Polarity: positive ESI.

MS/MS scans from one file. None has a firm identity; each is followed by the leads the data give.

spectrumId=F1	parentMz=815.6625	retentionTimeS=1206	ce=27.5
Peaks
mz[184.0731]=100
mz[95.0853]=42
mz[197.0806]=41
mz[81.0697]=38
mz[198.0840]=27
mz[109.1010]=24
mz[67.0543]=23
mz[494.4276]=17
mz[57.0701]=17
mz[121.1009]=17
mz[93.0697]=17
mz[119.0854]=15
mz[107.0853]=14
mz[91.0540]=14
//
Fragments with one fitting formula: 121.1009 C9H13+, 119.0854 C9H11+, 109.1010 C8H13+, 107.0853 C8H11+, 95.0853 C7H11+, 93.0697 C7H9+, 91.0540 C7H7+, 81.0697 C6H9+, 67.0543 C5H7+, 57.0701 C4H9+.

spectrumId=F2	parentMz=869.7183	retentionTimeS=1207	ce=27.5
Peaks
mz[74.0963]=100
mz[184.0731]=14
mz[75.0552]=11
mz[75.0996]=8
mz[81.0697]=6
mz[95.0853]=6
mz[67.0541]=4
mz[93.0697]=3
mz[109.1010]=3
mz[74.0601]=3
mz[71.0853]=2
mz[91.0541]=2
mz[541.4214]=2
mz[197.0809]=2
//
Tentative composition C53H98NaO7+. The call may need more than this one scan. Some main peaks are unassigned, so the spectrum may be mixed.

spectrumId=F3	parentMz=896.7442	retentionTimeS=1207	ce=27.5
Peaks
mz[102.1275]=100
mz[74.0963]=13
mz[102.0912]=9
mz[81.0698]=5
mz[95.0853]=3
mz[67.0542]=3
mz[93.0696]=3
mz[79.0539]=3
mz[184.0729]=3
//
Fragments with one fitting formula: 102.1275 C6H16N+, 102.0912 C5H12NO+, 74.0963 C4H12N+.

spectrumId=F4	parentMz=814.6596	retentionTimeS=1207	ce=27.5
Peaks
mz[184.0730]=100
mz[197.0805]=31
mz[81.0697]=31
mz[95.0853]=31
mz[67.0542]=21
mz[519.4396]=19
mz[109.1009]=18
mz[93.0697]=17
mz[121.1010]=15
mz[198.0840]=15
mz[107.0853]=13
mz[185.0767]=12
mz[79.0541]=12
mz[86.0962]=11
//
Fragments with one fitting formula: 121.1010 C9H13+, 109.1009 C8H13+, 107.0853 C8H11+, 95.0853 C7H11+, 93.0697 C7H9+, 86.0962 C5H12N+, 81.0697 C6H9+, 79.0541 C6H7+, 67.0542 C5H7+.

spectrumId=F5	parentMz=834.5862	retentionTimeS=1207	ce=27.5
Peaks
mz[184.0731]=100
mz[86.0962]=23 (C5H12N+)
mz[124.9996]=7 (C2H6O4P+)
mz[146.9812]=5
mz[185.0765]=5
mz[60.0808]=5 (C3H10N+)
mz[102.1274]=4
//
A weak lead: PC 36:2;O3, C44H84NO11P, [M+H]+. Confidence 0.52.

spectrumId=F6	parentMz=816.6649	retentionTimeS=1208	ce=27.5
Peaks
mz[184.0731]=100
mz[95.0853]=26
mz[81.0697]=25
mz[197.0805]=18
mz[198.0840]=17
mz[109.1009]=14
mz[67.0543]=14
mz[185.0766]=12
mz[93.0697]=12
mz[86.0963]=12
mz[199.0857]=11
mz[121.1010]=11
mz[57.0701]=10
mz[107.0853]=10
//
Fragments with one fitting formula: 121.1010 C9H13+, 109.1009 C8H13+, 107.0853 C8H11+, 95.0853 C7H11+, 93.0697 C7H9+, 86.0963 C5H12N+, 81.0697 C6H9+, 67.0543 C5H7+, 57.0701 C4H9+.

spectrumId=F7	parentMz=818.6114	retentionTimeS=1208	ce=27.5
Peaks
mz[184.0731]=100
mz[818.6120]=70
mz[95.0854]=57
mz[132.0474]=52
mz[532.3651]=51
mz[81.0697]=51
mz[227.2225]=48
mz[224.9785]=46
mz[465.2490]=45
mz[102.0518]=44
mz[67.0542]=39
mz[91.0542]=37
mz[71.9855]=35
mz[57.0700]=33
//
Fragments with one fitting formula: 95.0854 C7H11+, 91.0542 C7H7+, 81.0697 C6H9+, 67.0542 C5H7+, 57.0700 C4H9+. Possible markers: 91.0542 (benzyl or tropylium).

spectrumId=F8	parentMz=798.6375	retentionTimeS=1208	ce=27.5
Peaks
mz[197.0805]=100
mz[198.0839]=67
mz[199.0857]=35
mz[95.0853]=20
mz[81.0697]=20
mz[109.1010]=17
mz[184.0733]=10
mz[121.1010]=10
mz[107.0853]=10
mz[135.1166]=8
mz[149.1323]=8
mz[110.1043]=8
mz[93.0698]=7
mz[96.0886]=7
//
Fragments with one fitting formula: 149.1323 C11H17+, 135.1166 C10H15+, 121.1010 C9H13+, 109.1010 C8H13+, 107.0853 C8H11+, 95.0853 C7H11+, 93.0698 C7H9+, 81.0697 C6H9+.
